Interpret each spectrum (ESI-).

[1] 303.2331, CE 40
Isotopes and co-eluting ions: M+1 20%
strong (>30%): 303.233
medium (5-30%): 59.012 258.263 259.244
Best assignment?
The ion is C20H31O2-. RT 3.2 min.

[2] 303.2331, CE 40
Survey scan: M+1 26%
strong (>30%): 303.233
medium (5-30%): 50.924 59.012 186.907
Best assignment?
Tentative composition C20H31O2-. RT 3.3 min.

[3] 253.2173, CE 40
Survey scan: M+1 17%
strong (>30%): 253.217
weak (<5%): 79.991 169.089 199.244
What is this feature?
Tentative composition C16H29O2-. A better scan would help confirm this. RT 3.3 min.

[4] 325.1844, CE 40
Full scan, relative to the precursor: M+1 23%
strong (>30%): 183.011 [C8H7O3S-] 325.185 [precursor]
medium (5-30%): 301.785
weak (<5%): 53.055 55.916 61.987 173.993
What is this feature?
The ion is C18H29O3S-. Likely class: Benzene and substituted derivatives. A better scan would help confirm this. RT 3.2 min.

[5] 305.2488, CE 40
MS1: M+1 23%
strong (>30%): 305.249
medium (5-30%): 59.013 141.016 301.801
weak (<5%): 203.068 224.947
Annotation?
Tentative composition C20H33O2-. RT 3.2 min.

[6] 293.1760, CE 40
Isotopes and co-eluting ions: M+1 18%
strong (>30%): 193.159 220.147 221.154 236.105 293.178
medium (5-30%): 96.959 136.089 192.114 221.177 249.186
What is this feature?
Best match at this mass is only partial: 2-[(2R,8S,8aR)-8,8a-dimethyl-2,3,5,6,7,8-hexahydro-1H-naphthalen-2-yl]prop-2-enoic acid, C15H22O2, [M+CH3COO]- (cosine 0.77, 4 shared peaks). Ranked ion formulas (unconfirmed): C17H25O4- (score 0.91, explains 59%). Assuming C17H25O4-: assigned ions: 249.186 C16H25O2-, 221.154 C14H21O2-, 193.159 C13H21O-. Losses from the precursor: CO2 to 249.186. RT 3.3 min.

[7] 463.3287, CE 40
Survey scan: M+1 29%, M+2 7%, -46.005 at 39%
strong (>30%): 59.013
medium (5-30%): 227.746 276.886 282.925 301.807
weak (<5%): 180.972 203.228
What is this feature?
Tentative composition C24H47O8-. A better scan would help confirm this. RT 3.3 min.

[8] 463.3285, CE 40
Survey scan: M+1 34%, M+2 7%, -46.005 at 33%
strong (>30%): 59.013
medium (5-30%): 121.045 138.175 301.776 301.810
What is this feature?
Tentative composition C24H47O8-. A better scan would help confirm this. RT 3.2 min.

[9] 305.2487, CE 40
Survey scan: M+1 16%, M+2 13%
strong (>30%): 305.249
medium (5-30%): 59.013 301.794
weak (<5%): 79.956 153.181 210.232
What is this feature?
Tentative composition C20H33O2-. RT 3.2 min.

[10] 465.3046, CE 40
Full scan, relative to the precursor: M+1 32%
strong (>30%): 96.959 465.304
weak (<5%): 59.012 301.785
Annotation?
Tentative composition C27H45O4S-. RT 3.2 min.

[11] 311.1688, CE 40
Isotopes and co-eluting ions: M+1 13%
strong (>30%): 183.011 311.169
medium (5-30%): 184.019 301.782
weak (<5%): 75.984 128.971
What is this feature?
The ion is C17H27O3S-. A better scan would help confirm this. RT 3.2 min.

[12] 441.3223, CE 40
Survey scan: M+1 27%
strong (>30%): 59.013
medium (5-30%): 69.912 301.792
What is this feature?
Tentative composition C25H45O6-. A better scan would help confirm this. RT 3.2 min.

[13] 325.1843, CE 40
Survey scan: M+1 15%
strong (>30%): 183.011 [C8H7O3S-] 325.185 [precursor]
medium (5-30%): 301.788
weak (<5%): 61.987 69.954 72.072 82.958 149.049 157.941 207.943
Identity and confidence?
Likely formula C18H30O3S ([M-H]-, ion C18H29O3S-). A better scan would help confirm this. RT 3.3 min.
Ranked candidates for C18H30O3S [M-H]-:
- 0.21 Dodecylbenzenesulfonic acid, CCCCCCCCCCCCc1ccc(S(=O)(=O)O)cc1
- 0.13 4-dodecan-3-ylbenzenesulfonic acid, CCCCCCCCCC(CC)c1ccc(S(=O)(=O)O)cc1
- 0.07 2-dodecylbenzenesulfonic acid, CCCCCCCCCCCCc1ccccc1S(=O)(=O)O
- 0.59 something else

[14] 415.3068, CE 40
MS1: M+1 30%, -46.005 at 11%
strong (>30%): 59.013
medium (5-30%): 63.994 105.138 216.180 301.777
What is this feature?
Tentative composition C23H43O6-. A better scan would help confirm this. RT 3.2 min.

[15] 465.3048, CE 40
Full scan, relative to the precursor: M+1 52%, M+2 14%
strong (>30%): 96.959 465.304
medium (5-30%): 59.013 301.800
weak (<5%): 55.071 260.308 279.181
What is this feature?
The ion is C27H45O4S-. A better scan would help confirm this. RT 3.3 min.

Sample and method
Organism or sample type: Homo sapiens
Acquired on: Thermo Q Exactive HF hybrid Orbitrap
Material: A549 cells
Strain: A549
Treatment: mock infection (DMEM only)
Time: 4 days
Project: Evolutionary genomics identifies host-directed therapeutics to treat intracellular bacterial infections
